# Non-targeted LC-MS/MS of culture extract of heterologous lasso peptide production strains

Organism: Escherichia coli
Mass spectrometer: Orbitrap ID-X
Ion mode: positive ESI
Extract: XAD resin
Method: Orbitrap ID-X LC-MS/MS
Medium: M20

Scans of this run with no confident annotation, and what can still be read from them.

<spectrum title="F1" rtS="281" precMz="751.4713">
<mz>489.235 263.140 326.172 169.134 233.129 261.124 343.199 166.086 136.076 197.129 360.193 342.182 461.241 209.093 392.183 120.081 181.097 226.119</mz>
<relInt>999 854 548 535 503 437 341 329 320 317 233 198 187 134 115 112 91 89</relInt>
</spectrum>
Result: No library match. Formula: undetermined. By mass alone: 169.134 C9H17N2O+, 166.086 C9H12NO2+, 136.076 C8H10NO+, 120.081 C8H10N+.

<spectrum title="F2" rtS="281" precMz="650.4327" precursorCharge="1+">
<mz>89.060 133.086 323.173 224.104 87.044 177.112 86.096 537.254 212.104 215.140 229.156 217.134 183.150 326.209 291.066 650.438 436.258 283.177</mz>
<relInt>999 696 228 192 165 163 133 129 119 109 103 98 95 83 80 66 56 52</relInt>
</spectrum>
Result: The ion is C29H64NO14+. Class: Organooxygen compounds. This scan alone may not settle the call. (p = 0.94).
Peaks: 87.044 C4H7O2+; 89.060 C4H9O2+; 177.112 C8H17O4+; 212.104 C11H16O4+•; 224.104 C12H16O4+•; 323.173 C17H25NO5+•; 650.438 C29H64NO14+ (precursor)

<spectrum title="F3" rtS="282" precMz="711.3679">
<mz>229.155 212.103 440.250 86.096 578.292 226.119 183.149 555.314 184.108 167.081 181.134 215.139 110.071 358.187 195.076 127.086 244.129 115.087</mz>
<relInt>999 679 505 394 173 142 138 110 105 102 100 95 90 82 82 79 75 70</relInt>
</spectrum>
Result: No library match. Ranked ion formulas (unconfirmed): C30H55N4O15+, score 0.12. By mass alone: 167.081 C8H11N2O2+, 127.086 C6H11N2O+, 115.087 C5H11N2O+, 110.071 C5H8N3+, 86.096 C5H12N+.

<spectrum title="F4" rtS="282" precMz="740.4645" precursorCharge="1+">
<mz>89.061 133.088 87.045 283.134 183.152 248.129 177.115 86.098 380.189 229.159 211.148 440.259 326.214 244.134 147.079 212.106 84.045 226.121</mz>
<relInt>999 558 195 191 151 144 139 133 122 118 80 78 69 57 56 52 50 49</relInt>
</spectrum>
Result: Ion formula probably C32H70NO17+.

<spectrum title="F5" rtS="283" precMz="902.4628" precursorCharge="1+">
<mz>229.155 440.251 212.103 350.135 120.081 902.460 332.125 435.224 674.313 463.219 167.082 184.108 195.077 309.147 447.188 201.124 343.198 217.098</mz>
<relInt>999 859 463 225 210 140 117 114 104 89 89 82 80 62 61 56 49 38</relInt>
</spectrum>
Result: Tentatively CCC(C)C(NC(=O)C1CCCN1C(=O)C(CC(N)=O)NC(=O)C1CCCN1C(=O)C(NC(=O)C(CC(=O)O)NC(=O)C(CO)NC(=O)C(N)Cc1ccccc1)C(C)CC)C(=O)O or a related isomer (C42H63N9O13, [M+H]+). Class: Peptidomimetics. (p = 0.50).
Peaks: 120.081 C8H10N+; 167.082 C8H11N2O2+; 184.108 C8H14N3O2+; 195.077 C9H11N2O3+; 201.124 C9H17N2O3+; 212.103 C9H14N3O3+; 229.155 C11H21N2O3+; 902.460 C42H64N9O13+ (precursor)
Candidates for C42H63N9O13 [M+H]+, with the chance of each: CCC(C)C(NC(=O)C1CCCN1C(=O)C(CC(N)=O)NC(=O)C1CCCN1C(=O)C(NC(=O)C(CC(=O)O)NC(=O)C(CO)NC(=O)C(N)Cc1ccccc1)C(C)CC)C(=O)O, p=0.28; something else, p=0.72

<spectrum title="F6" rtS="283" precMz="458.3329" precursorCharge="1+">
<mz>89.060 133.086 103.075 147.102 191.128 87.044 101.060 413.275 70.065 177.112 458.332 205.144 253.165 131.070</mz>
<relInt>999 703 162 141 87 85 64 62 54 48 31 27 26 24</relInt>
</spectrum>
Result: C21H48NO9+; most likely C21H44O9 as [M+NH4]+. No structure assigned. Class: Organooxygen compounds. (p = 0.71).
Peaks: 87.044 C4H7O2+; 89.060 C4H9O2+; 101.060 C5H9O2+; 103.075 C5H11O2+; 147.102 C7H15O3+; 177.112 C8H17O4+; 191.128 C9H19O4+; 413.275 C19H41O9+; 458.332 C21H48NO9+ (precursor)

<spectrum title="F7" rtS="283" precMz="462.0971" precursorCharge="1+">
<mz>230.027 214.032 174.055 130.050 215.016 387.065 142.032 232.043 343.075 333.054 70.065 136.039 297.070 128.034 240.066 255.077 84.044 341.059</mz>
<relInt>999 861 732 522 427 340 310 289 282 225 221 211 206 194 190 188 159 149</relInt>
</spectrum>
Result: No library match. Ranked ion formulas (unconfirmed): C20H20N3O8S+, score 0.75. The first would be C20H19N3O8S as [M+H]+. Under C20H20N3O8S+: main product ions: 387.065 C18H15N2O6S+, 343.075 C17H15N2O4S+, 341.059 C17H13N2O4S+, 333.054 C15H13N2O5S+, 297.070 C16H13N2O2S+, 255.077 C14H11N2O3+, 232.043 C12H10NO2S+, 230.027 C12H8NO2S+, 215.016 C12H7O2S+, 214.032 C12H8NOS+, 174.055 C10H8NO2+, 142.032 C6H8NOS+, 136.039 C7H6NO2+, 130.050 C5H8NO3+, 128.034 C5H6NO3+, 84.044 C4H6NO+, 70.065 C4H8N+. Losses from the precursor: C2H5NO2 to 387.065, C5H7NO3 to 333.054.

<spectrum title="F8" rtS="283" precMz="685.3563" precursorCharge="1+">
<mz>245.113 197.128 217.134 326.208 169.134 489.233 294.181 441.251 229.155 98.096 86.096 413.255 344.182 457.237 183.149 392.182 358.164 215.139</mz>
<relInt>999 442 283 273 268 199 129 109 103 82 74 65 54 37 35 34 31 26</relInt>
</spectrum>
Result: C34H49N6O9+; most likely C34H48N6O9 as [M+H]+. No structure assigned. This scan alone may not settle the call. (p = 0.89).
Peaks: 86.096 C5H12N+; 98.096 C6H12N+; 169.134 C9H17N2O+; 197.128 C10H17N2O2+; 217.134 C13H17N2O+; 229.155 C11H21N2O3+; 245.113 C10H17N2O5+; 294.181 C15H24N3O3+; 326.208 C16H28N3O4+; 344.182 C15H26N3O6+; 413.255 C23H33N4O3+; 441.251 C24H33N4O4+; 489.233 C24H33N4O7+
